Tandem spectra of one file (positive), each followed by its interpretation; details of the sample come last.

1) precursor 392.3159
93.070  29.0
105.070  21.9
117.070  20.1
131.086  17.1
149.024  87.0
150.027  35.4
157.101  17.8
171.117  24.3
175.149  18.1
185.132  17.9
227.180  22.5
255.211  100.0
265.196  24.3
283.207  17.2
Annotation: Best ion formula, uncertain: C24H42NO3+. (p = 0.82). Eluted at 11.1 min.
Annotated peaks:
m/z 93.070 C7H9+
m/z 105.070 C8H9+
m/z 117.070 C9H9+
m/z 131.086 C10H11+
m/z 149.024 C8H5O3+
m/z 157.101 C12H13+
m/z 171.117 C13H15+
m/z 175.149 C13H19+
m/z 185.132 C14H17+

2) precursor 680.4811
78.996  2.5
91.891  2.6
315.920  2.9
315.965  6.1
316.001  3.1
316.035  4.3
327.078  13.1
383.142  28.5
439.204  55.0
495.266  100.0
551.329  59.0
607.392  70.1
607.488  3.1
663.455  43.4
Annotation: Likely Tris(2,4-di-tert-butylphenyl)phosphate, CC(C)(C)c1ccc(OP(=O)(Oc2ccc(C(C)(C)C)cc2C(C)(C)C)Oc2ccc(C(C)(C)C)cc2C(C)(C)C)c(C(C)(C)C)c1 (C42H63O4P, [M+NH4]+). Class: Organic phosphoric acids and derivatives. (p = 0.83). Eluted at 12.1 min.
Ranked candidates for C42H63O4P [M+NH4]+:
83% Tris(2,4-di-tert-butylphenyl)phosphate, CC(C)(C)c1ccc(OP(=O)(Oc2ccc(C(C)(C)C)cc2C(C)(C)C)Oc2ccc(C(C)(C)C)cc2C(C)(C)C)c(C(C)(C)C)c1
17% not listed
Annotated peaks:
m/z 327.078 C18H16O4P+
m/z 383.142 C22H24O4P+
m/z 439.204 C26H32O4P+
m/z 495.266 C30H40O4P+ loss of C12H27N
m/z 551.329 C34H48O4P+ loss of C8H19N
m/z 607.392 C38H56O4P+ loss of C4H11N
m/z 663.455 C42H64O4P+ loss of NH3

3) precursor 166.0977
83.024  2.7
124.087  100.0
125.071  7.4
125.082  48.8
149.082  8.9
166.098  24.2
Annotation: Ion C8H12N3O+, likely [M+H]+ of C8H11N3O; structure open. (p = 0.88). Eluted at 12.0 min.
Ranked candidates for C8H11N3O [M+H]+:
9% N-(2,5-dimethylpyrimidin-4-yl)acetamide, CC(=O)Nc1nc(C)ncc1C (in silico)
4% CC(=O)Nc1cnc(C)nc1C (in silico)
4% CC(=O)Nc1nc(C)cnc1C (in silico)
83% not listed
Annotated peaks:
m/z 124.087 C6H10N3+ loss of C2H2O
m/z 125.071 C6H9N2O+ loss of C2H3N
m/z 166.098 C8H12N3O+ precursor

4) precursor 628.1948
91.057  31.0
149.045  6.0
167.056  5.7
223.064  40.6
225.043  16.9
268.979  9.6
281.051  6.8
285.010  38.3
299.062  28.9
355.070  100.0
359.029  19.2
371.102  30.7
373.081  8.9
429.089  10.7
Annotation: Likely siloxane background ion. (p = 0.95). Eluted at 11.4 min.

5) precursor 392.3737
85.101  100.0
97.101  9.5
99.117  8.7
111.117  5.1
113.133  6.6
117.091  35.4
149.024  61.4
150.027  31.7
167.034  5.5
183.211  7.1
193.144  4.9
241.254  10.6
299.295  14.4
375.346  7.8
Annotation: Ion C22H50NO4+, likely [M+NH4]+ of C22H46O4; structure open. Class: Organooxygen compounds. (p = 0.90). Eluted at 11.7 min.
Ranked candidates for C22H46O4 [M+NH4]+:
14% CCCCCCCCCCCCCOCC(C)OCC(C)OCC(C)O (in silico)
4% 2-[2-[2-(11-methyldodecoxy)propoxy]propoxy]propan-1-ol, CC(C)CCCCCCCCCCOC(C)COC(C)COC(C)CO
82% not listed
Annotated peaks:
m/z 85.101 C6H13+
m/z 97.101 C7H13+
m/z 99.117 C7H15+
m/z 111.117 C8H15+
m/z 113.133 C8H17+
m/z 117.091 C6H13O2+
m/z 183.211 C13H27+
m/z 193.144 C9H21O4+ loss of C13H29N
m/z 299.295 C19H39O2+ loss of C3H11NO2
m/z 375.346 C22H47O4+ loss of NH3

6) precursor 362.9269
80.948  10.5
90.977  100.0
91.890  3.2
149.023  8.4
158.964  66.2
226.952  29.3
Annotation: Likely inorganic or metal-containing ion. (p = 0.80). Eluted at 13.0 min.

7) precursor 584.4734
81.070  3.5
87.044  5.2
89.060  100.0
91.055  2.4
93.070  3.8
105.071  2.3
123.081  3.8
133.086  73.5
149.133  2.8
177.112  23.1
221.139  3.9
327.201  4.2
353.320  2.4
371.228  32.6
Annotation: [M+NH4]+ of C30H62O9; a weak lead is CCCCCCCCCCCCCCOCCOCCOCCOCCOCCOCCOCCOCCO or something close to it. Class: Organooxygen compounds. (p = 0.59). Eluted at 11.1 min.
Ranked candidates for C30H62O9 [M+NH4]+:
59% CCCCCCCCCCCCCCOCCOCCOCCOCCOCCOCCOCCOCCO
41% not listed
Annotated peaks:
m/z 87.044 C4H7O2+
m/z 89.060 C4H9O2+
m/z 177.112 C8H17O4+
m/z 327.201 C14H31O8+
m/z 371.228 C16H35O9+

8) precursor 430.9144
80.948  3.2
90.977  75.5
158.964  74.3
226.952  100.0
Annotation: Probably not a sample metabolite as such: salt cluster ion, C6H6O12Na7+. (p = 0.84). Eluted at 13.0 min.

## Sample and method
Sample origin: Pseudo-nitzschia cuspidata
MS platform: Q Exactive
Run details: treatment: jasmonic acid; method: Q Exactive
Title: 220420 PcuspJA EnvMetabOrbi
